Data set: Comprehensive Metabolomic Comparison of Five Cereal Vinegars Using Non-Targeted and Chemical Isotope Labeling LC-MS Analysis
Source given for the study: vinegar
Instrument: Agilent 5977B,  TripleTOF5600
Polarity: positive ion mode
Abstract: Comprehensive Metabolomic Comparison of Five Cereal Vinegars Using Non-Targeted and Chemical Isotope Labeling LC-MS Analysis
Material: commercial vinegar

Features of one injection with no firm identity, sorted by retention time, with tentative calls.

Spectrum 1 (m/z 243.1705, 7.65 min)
55.056;21%
56.051;2%
57.059;5%
70.066;100% (C4H8N+)
72.081;37% (C4H10N+)
116.068;2%
144.100;83%
243.174;4%
Assignment: Tentatively CCOC(=O)C1CCCN1C(=O)C(N)C(C)C or a related isomer (C12H22N2O3, [M+H]+). Likely class: Carboxylic acids and derivatives.
Possible structures for C12H22N2O3 [M+H]+ (probability): CCOC(=O)C1CCCN1C(=O)C(N)C(C)C, p=0.66; something else, p=0.34

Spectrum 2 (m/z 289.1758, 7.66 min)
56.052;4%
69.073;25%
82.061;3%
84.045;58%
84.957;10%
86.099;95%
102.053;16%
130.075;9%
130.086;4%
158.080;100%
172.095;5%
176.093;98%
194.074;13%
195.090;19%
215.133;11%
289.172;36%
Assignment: Best ion formula, uncertain: C13H25N2O5+. This spectrum alone may not be enough to confirm it.

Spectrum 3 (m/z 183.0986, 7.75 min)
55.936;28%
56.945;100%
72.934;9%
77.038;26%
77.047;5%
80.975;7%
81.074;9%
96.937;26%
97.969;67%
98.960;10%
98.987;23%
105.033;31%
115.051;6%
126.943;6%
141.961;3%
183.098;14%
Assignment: Best ion formula, uncertain: C8H16NaO3+. This ion alone may not settle the call. Much of the strong signal is not assigned to this ion.

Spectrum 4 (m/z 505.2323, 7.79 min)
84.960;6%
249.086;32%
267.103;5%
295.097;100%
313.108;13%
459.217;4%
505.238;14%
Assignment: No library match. Candidate ion formulas, none certain: C29H33N2O6+, score 0.12.

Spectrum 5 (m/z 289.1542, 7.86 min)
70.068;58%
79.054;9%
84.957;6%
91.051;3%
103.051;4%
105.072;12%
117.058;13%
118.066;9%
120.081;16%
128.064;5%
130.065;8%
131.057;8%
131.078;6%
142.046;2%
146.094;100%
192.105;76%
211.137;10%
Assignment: Best ion formula, uncertain: C16H21N2O3+. This scan alone may not settle the call.

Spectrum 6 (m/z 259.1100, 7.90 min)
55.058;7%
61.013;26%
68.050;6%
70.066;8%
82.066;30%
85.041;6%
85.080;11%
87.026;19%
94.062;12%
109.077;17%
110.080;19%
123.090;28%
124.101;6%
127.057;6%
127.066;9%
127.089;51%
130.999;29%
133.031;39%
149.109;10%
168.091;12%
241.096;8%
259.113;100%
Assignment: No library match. No confident formula. Small ions: 109.077 C6H9N2+, 82.066 C5H8N+, 70.066 C4H8N+, 68.050 C4H6N+. Possible markers: 70.066 (proline immonium).

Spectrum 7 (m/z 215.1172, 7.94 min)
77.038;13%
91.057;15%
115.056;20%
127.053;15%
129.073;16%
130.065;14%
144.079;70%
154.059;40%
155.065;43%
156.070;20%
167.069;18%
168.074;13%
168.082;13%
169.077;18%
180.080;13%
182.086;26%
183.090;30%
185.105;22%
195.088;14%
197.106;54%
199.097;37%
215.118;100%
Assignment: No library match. No confident formula. Mass differences fit H2O + NH3 to 180.080, C2H6O to 169.077. Small ions: 130.065 C9H8N+, 77.038 C6H5+. Possible markers: 130.065 (indole methylene).

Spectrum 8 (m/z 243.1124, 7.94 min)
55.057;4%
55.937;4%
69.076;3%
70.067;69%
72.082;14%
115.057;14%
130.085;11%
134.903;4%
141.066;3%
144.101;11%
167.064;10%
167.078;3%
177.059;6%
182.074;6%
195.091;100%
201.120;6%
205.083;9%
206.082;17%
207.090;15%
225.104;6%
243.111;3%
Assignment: Best ion formula, uncertain: C14H15N2O2+. This scan alone may not settle the call.

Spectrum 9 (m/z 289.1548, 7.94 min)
70.066;75% (C4H8N+)
72.081;2%
79.052;4%
91.053;5% (C7H7+)
93.071;3%
102.049;3%
103.055;3%
105.070;8% (C8H9+)
107.052;5%
117.063;5%
118.069;5%
119.084;3%
120.081;19% (C8H10N+)
128.063;7%
129.069;11%
130.062;12%
131.051;6%
144.087;2%
146.096;91% (C10H12N+)
164.120;6%
192.100;100%
Assignment: C16H21N2O3+; most likely C16H20N2O3 as [M+H]+. No structure assigned. Likely class: Carboxylic acids and derivatives. This scan alone may not settle the call.

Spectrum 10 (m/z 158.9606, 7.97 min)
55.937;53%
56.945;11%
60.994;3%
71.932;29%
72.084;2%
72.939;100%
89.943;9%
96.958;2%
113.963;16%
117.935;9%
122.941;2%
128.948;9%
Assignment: Reads as inorganic or metal-containing ion.

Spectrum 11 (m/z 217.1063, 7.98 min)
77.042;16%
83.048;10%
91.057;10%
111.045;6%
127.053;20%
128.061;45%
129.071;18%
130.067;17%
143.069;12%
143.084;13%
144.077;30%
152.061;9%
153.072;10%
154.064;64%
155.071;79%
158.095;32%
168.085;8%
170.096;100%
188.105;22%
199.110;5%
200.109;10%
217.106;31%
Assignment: Best ion formula, uncertain: C10H17O5+. This spectrum alone may not be enough to confirm it. Much of the strong signal is not assigned to this ion.

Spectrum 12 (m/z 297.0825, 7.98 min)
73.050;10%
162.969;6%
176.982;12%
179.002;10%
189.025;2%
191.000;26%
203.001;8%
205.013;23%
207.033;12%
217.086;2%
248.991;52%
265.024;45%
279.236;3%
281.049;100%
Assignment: Reads as siloxane background ion.

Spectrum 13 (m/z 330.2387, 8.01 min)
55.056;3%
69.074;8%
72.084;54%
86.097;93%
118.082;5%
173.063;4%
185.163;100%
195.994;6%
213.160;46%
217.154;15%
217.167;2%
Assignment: The ion is C16H32N3O4+. This scan alone may not settle the call.

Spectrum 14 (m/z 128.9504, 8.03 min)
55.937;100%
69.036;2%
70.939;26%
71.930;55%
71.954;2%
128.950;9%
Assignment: Best ion formula, uncertain: C2H3Cl2O2+. Much of the strong signal is not assigned to this ion.

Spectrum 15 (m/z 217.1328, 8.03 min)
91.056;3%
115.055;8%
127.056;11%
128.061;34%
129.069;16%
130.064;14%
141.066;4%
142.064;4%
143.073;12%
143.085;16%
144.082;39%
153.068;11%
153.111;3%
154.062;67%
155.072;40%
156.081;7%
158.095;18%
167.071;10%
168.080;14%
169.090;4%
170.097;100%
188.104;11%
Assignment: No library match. No confident formula. Small ions: 170.097 C12H12N+, 156.081 C11H10N+, 143.085 C11H11+, 115.055 C9H7+.

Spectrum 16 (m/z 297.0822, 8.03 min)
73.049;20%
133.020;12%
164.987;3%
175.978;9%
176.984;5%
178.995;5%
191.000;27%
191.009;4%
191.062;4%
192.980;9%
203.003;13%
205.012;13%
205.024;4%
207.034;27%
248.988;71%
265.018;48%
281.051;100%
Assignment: Reads as siloxane background ion.

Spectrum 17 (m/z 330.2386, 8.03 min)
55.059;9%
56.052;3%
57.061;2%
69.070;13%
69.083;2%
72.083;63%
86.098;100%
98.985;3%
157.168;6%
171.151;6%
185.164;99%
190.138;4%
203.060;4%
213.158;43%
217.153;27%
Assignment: The ion is C16H32N3O4+. This scan alone may not settle the call.

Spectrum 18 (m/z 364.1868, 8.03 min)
70.067;7%
105.068;10%
116.069;15%
120.080;52% (C8H10N+)
158.105;22%
176.106;19% (C11H14NO+)
177.106;12%
221.126;100%
249.127;11% (C16H15N3+•)
300.168;4%
Assignment: Tentatively Phe-Thr-Pro, CC(O)C(NC(=O)C(N)Cc1ccccc1)C(=O)N1CCCC1C(=O)O or a related isomer (C18H25N3O5, [M+H]+). Likely class: Carboxylic acids and derivatives.
Possible structures for C18H25N3O5 [M+H]+ (probability): Phe-Thr-Pro, CC(O)C(NC(=O)C(N)Cc1ccccc1)C(=O)N1CCCC1C(=O)O, p=0.41; something else, p=0.59

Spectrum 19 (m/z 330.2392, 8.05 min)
55.058;4%
69.071;12%
72.082;49% (C4H10N+)
86.097;100% (C5H12N+)
118.086;5% (C5H12NO2+)
185.165;84% (C10H21N2O+)
213.159;31% (C11H21N2O2+)
217.153;19%
Assignment: C16H32N3O4+; most likely C16H31N3O4 as [M+H]+. No structure assigned.
Possible structures for C16H31N3O4 [M+H]+ (probability): Leu-Val-Val, CC(C)CC(N)C(=O)NC(C(=O)NC(C(=O)O)C(C)C)C(C)C, p=0.11; Ile-Val-Val, CCC(C)C(N)C(=O)NC(C(=O)NC(C(=O)O)C(C)C)C(C)C, p=0.05; Val-Ile-Val, CCC(C)C(NC(=O)C(N)C(C)C)C(=O)NC(C(=O)O)C(C)C, p=0.05; Val-Leu-Val, CC(C)CC(NC(=O)C(N)C(C)C)C(=O)NC(C(=O)O)C(C)C, p=0.03; something else, p=0.76

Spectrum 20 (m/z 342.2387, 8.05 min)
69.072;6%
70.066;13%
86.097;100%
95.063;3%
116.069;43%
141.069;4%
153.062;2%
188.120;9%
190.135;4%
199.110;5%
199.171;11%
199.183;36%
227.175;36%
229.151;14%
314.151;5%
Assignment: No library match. No confident formula. Small ions: 86.097 C5H12N+, 70.066 C4H8N+. Possible markers: 86.097 (leucine or isoleucine immonium).

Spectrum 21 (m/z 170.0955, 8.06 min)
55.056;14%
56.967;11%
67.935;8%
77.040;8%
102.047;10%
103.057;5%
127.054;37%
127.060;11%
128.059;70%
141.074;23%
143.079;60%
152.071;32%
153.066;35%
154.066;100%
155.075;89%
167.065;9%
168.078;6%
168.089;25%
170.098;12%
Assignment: The ion is C12H12N+. Much of the strong signal is not assigned to this ion.

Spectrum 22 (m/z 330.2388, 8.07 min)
55.057;6%
56.053;3%
69.071;8%
72.082;48% (C4H10N+)
86.097;100% (C5H12N+)
171.141;3%
185.165;82% (C10H21N2O+)
213.160;32% (C11H21N2O2+)
217.157;26% (C10H21N2O3+)
Assignment: C16H32N3O4+; most likely C16H31N3O4 as [M+H]+. No structure assigned.
Possible structures for C16H31N3O4 [M+H]+ (probability): Leu-Val-Val, CC(C)CC(N)C(=O)NC(C(=O)NC(C(=O)O)C(C)C)C(C)C, p=0.11; Ile-Val-Val, CCC(C)C(N)C(=O)NC(C(=O)NC(C(=O)O)C(C)C)C(C)C, p=0.05; Val-Ile-Val, CCC(C)C(NC(=O)C(N)C(C)C)C(=O)NC(C(=O)O)C(C)C, p=0.05; Val-Leu-Val, CC(C)CC(NC(=O)C(N)C(C)C)C(=O)NC(C(=O)O)C(C)C, p=0.03; something else, p=0.76
